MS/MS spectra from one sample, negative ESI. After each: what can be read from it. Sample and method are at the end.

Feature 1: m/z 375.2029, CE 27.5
strong (>30%): 59.0138 [C2H3O2-]
medium (5-30%): 83.0502 [C5H7O-]
weak (<5%): 217.0031
-> Best ion formula, uncertain: C18H31O8-. Estimated probability 0.89.

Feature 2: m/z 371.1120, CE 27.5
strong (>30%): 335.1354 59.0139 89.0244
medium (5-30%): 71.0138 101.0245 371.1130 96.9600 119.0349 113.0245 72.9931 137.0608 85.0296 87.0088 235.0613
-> Mass differences fit HCl to 335.1354. Fragments with one fitting formula: 113.0245 C5H5O3-, 101.0245 C4H5O3-, 89.0244 C3H5O3-, 87.0088 C3H3O3-, 85.0296 C4H5O2-, 72.9931 C2HO3-, 71.0138 C3H3O2-, 59.0139 C2H3O2-. No confident formula. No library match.

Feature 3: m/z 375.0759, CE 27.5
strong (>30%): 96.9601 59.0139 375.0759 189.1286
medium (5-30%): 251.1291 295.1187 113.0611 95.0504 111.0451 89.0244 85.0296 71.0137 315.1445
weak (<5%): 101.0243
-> Mass differences fit SO3 to 295.1187. Formula candidates: C15H19O9S-, score 0.85. The first would be C15H20O9S as [M-H]-. If C15H19O9S-: fragment formulas: 295.1187 C15H19O6-, 251.1291 C14H19O4-, 189.1286 C13H17O-, 113.0611 C6H9O2-, 111.0451 C6H7O2-, 101.0243 C4H5O3-, 96.9601 HO4S-, 95.0504 C6H7O-, 89.0244 C3H5O3-, 85.0296 C4H5O2-, 71.0137 C3H3O2-, 59.0139 C2H3O2-. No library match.

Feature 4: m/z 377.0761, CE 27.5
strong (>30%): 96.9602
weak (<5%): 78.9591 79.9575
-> Reads as inorganic or metal-containing ion. Estimated probability 0.80.

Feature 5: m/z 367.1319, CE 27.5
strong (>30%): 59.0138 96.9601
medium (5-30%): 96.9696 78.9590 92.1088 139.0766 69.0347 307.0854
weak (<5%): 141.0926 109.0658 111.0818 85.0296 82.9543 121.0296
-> Fragments with one fitting formula: 69.0347 C4H5O-, 59.0138 C2H3O2-. No confident formula. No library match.

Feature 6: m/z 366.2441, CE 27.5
strong (>30%): 366.2442 [C24H32NO2- precursor] 148.0770 [C9H10NO-]
weak (<5%): 146.0611 [C9H8NO-] 59.0139 [C2H3O2-] 132.0457 [C8H6NO-]
-> Likely N-benzyl-3-(3,5-ditert-butyl-4-hydroxyphenyl)propanamide, CC(C)(C)c1cc(CCC(=O)NCc2ccccc2)cc(C(C)(C)C)c1O (C24H33NO2, [M-H]-). Likely class: Benzene and substituted derivatives. Estimated probability 0.72.
Ranked candidates for C24H33NO2 [M-H]-: 72% N-benzyl-3-(3,5-ditert-butyl-4-hydroxyphenyl)propanamide, CC(C)(C)c1cc(CCC(=O)NCc2ccccc2)cc(C(C)(C)C)c1O; 28% not listed

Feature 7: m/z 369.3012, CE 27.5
strong (>30%): 369.3014 [C22H41O4- precursor] 307.3011 [C21H39O- (CH2O3 lost)]
medium (5-30%): 351.2909 [C22H39O3- (H2O lost)]
weak (<5%): 193.1234 325.3132
-> Likely Docosanedioate, O=C(O)CCCCCCCCCCCCCCCCCCCCC(=O)O or a close isomer (C22H42O4, [M-H]-). Likely class: Fatty Acyls. Estimated probability 0.75.
Ranked candidates for C22H42O4 [M-H]-: 75% Docosanedioate, O=C(O)CCCCCCCCCCCCCCCCCCCCC(=O)O; 25% not listed

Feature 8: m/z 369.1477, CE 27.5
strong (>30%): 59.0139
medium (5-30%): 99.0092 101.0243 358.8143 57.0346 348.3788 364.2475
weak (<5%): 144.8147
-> Fragments with one fitting formula: 101.0243 C4H5O3-, 99.0092 C4H3O3-, 59.0139 C2H3O2-, 57.0346 C3H5O-. Formula candidates: C18H26O6P-, score 0.35. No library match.

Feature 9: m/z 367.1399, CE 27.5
strong (>30%): 148.0532 [C9H8O2-•] 163.0767 [C10H11O2-]
weak (<5%): 271.0257 299.0199 151.0040 284.0338
-> Best ion formula, uncertain: C18H23O8-. Estimated probability 0.89.

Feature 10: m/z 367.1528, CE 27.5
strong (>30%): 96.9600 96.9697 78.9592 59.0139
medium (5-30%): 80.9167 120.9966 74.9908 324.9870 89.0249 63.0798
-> Best ion formula, uncertain: C15H28O8P-. Some main peaks are unassigned, so the spectrum may be mixed.

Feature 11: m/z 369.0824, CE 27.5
strong (>30%): 133.0294 [C8H5O2-] 191.0560 [C7H11O6- (C9H6O4 lost)] 93.0344 [C6H5O-] 173.0453 [C7H9O5- (C9H8O5 lost)]
medium (5-30%): 87.0086 [C3H3O3-] 85.0294 [C4H5O2-] 351.0716 [C16H15O9- (H2O lost)] 195.0300 [C9H7O5- (C7H10O5 lost)] 67.0189 [C4H3O-] 111.0452 [C6H7O2-] 177.0197 [C9H5O4- (C7H12O6 lost)] 105.0347 [C7H5O-] 369.0846 [C16H17O10- precursor] 59.0138 [C2H3O2-]
-> [M-H]- of C16H18O10; a weak lead is O=C(C=Cc1ccc(O)c(O)c1O)OC1CC(O)(C(=O)O)CC(O)C1O or something close to it. Likely class: Organooxygen compounds. Estimated probability 0.50.

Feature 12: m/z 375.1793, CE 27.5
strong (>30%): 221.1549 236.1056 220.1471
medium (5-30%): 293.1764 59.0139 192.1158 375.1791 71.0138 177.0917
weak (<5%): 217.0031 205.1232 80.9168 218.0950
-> Fragments with one fitting formula: 71.0138 C3H3O2-, 59.0139 C2H3O2-. No confident formula. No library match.

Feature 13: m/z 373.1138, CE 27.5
strong (>30%): 59.0138 [C2H3O2-] 151.0399 [C8H7O3-]
medium (5-30%): 191.0561 [C7H11O6- (C9H10O4 lost)] 167.0347 [C8H7O4-] 93.0344 [C6H5O-] 337.0928 [C16H17O8- (2 H2O lost)]
weak (<5%): 123.0453 [C7H7O2-] 87.0086 71.0139 163.0399 85.0295 125.0240 119.0500 173.0448
-> [M+CH3COO]- of C14H18O8; a weak lead is COC(=O)c1ccccc1OC1OC(CO)C(O)C(O)C1O or something close to it. Estimated probability 0.50.
Ranked candidates for C14H18O8 [M+CH3COO]-: 50% COC(=O)c1ccccc1OC1OC(CO)C(O)C(O)C1O; 50% not listed

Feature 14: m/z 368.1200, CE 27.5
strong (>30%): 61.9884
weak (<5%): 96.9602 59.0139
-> Formula candidates: C13H22NO11-, score 0.90. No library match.

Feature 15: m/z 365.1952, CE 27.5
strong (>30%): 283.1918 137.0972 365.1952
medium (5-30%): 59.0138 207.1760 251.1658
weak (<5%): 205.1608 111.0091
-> Fragments with one fitting formula: 137.0972 C9H13O-, 59.0138 C2H3O2-. No confident formula. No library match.

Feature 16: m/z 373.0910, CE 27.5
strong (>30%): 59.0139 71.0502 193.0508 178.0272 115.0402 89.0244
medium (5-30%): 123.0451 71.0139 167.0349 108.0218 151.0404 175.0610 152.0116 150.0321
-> Formula candidates: C12H22O11P-, score 0.73; C11H21N2O10S-, score 0.10. If C12H22O11P-: assigned ions: 193.0508 C10H9O4-, 175.0610 C7H11O5-, 167.0349 C8H7O4-, 151.0404 C8H7O3-, 123.0451 C7H7O2-, 115.0402 C5H7O3-, 89.0244 C3H5O3-, 71.0502 C4H7O-, 71.0139 C3H3O2-, 59.0139 C2H3O2-. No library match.

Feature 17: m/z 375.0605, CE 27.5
strong (>30%): 96.9601 [HO4S-]
weak (<5%): 165.0556 150.0324 59.0139 78.9591 149.0247 79.9574
-> Likely formula C11H20O12S ([M-H]-, ion C11H19O12S-). Estimated probability 0.78.

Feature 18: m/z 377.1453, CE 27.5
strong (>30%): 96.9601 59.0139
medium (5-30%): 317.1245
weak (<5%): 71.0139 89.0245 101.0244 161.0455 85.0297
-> Best ion formula, uncertain: C16H25O10-. Some main peaks are unassigned, so the spectrum may be mixed.

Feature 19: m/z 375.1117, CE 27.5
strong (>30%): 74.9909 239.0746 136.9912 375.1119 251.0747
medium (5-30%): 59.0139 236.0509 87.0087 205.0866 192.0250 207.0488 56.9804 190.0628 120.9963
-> Formula candidates: C16H23O8S-, score 0.52. The first would be C16H24O8S as [M-H]-. If C16H23O8S-: main product ions: 251.0747 C13H15O3S-, 239.0746 C12H15O3S-, 207.0488 C11H11O2S-, 205.0866 C12H13O3-, 136.9912 C3H5O4S-, 120.9963 C3H5O3S-, 87.0087 C3H3O3-, 74.9909 C2H3OS-, 59.0139 C2H3O2-, 56.9804 C2HS-. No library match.

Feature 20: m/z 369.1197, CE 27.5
strong (>30%): 59.0138 [C2H3O2-] 147.0453 [C9H7O2-]
weak (<5%): 161.0609 113.0246 189.0553
-> [M+CH3COO]- of C15H18O7; a weak lead is 1-O-trans-cinnamoyl-beta-D-glucopyranose, O=C(C=Cc1ccccc1)OC1OC(CO)C(O)C(O)C1O or something close to it. Estimated probability 0.60.
Ranked candidates for C15H18O7 [M+CH3COO]-: 60% 1-O-trans-cinnamoyl-beta-D-glucopyranose, O=C(C=Cc1ccccc1)OC1OC(CO)C(O)C(O)C1O; 12% 2-O-Cinnamoyl-glucopyranose, O=C(C=Cc1ccccc1)OC1C(O)OC(CO)C(O)C1O; 5% t-Cinnamoyl glucose, O=C(C=Cc1ccccc1)OCC1OC(O)C(O)C(O)C1O; 23% not listed

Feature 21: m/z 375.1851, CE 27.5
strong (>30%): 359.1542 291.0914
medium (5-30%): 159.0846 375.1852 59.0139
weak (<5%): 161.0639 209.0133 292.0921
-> Fragments with one fitting formula: 59.0139 C2H3O2-. Formula candidates: C18H31O6S-, score 0.16. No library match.

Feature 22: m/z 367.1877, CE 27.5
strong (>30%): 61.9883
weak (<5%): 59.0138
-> Best ion formula, uncertain: C18H27N2O6-. Estimated probability 0.81.

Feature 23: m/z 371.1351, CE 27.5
strong (>30%): 209.0822 [C11H13O4- (C6H10O5 lost)] 165.0921 [C10H13O2-]
medium (5-30%): 125.0244 [C6H5O3-] 81.0347 [C5H5O-] 125.0608 [C7H9O2-]
weak (<5%): 123.0818 122.0374 151.0041
-> [M-H]- of C17H24O9; a weak lead is 1-[(3-methylbutanoyl)phloroglucinyl]-glucopyranoside, CC(C)CC(=O)c1c(O)cc(O)cc1OC1OC(CO)C(O)C(O)C1O or something close to it. Likely class: Organooxygen compounds. Estimated probability 0.51.
Ranked candidates for C17H24O9 [M-H]-: 6% 1-[(pentanoyl)-phloroglucinyl]-glucopyranoside, CCCCC(=O)c1c(O)cc(O)cc1OC1OC(CO)C(O)C(O)C1O; 4% 1-[(3-methylbutanoyl)phloroglucinyl]-glucopyranoside, CC(C)CC(=O)c1c(O)cc(O)cc1OC1OC(CO)C(O)C(O)C1O; 90% not listed

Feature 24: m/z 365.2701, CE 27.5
strong (>30%): 59.0139 [C2H3O2-]
weak (<5%): 283.2648
-> Likely formula C22H38O4 ([M-H]-, ion C22H37O4-). Estimated probability 0.89.

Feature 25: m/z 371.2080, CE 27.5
strong (>30%): 59.0138 [C2H3O2-]
weak (<5%): 163.1127 [C11H15O-] 167.1078
-> Best ion formula, uncertain: C19H31O7-. Estimated probability 0.89.

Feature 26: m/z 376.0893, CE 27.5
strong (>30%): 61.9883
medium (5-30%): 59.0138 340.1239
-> Fragments with one fitting formula: 59.0138 C2H3O2-. Formula candidates: C15H22NO6S2-, score 0.28; C14H18NO11-, score 0.26. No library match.

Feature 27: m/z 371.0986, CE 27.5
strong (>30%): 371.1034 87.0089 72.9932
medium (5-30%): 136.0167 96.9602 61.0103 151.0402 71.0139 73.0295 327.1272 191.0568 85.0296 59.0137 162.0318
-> Fragments with one fitting formula: 87.0089 C3H3O3-, 85.0296 C4H5O2-, 73.0295 C3H5O2-, 72.9932 C2HO3-, 71.0139 C3H3O2-, 59.0137 C2H3O2-. No confident formula. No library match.

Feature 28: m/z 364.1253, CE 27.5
strong (>30%): 166.0510 [C8H8NO3- (C6H14O7 lost)] 96.9601 182.0823 [C9H12NO3- (C5H10O7 lost)] 346.1149 [C14H20NO9- (H2O lost)] 61.9883 112.0405 [C5H6NO2-] 59.0139 [C2H3O2-] 154.0511 [C7H8NO3-]
medium (5-30%): 98.9561 226.0727 [C10H12NO5- (C4H10O5 lost)] 126.0561 [C6H8NO2-] 71.0138 [C3H3O2-] 124.0403 [C6H6NO2-] 184.0618 [C8H10NO4- (C6H12O6 lost)]
-> Best ion formula, uncertain: C14H22NO10-. Estimated probability 0.83.

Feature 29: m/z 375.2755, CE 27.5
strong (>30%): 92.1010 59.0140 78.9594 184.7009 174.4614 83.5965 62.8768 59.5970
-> Best ion formula, uncertain: C20H39O6-. Some main peaks are unassigned, so the spectrum may be mixed.

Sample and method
Study organism: Illicium henryi
MS platform: Q Exactive
Study: Reference metabolome of Illicium henryi, several tissues, redundant spectra removed
